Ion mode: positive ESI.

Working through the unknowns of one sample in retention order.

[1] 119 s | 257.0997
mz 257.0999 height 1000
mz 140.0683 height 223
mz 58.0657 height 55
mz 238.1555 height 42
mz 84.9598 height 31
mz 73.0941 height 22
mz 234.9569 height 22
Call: Ion formula C10H18NaO6+; adduct and structure open. This ion alone may not settle the call.

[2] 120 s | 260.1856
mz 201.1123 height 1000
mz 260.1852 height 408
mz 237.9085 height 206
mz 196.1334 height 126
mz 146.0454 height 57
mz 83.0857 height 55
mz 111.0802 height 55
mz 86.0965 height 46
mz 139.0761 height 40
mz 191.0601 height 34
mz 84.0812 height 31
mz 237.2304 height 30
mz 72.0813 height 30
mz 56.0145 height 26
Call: C13H26NO4+; most likely C13H26NO4 as [M]+. No structure assigned.
Annotated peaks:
83.0857 C6H11+
86.0965 C5H12N+
111.0802 C7H11O+
139.0761 C8H11O2+
146.0454 C5H8NO4+
196.1334 C11H18NO2+
201.1123 C10H17O4+
260.1852 C13H26NO4+ (precursor)
Candidates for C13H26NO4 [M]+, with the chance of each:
17% 2-(7-carboxyheptanoyloxy)ethyl-trimethylazanium, C[N+](C)(C)CCOC(=O)CCCCCCC(=O)O (in silico)
83% not listed

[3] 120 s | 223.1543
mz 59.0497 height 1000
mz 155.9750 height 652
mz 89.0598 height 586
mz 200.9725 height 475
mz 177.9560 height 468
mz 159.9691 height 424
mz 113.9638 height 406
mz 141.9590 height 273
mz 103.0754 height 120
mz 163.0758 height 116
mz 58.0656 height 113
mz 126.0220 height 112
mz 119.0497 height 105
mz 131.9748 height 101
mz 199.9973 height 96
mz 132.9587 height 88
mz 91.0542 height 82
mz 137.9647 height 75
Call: C10H23O5+; most likely C10H22O5 as [M+H]+. No structure assigned. Much of the strong signal is not assigned to this ion.
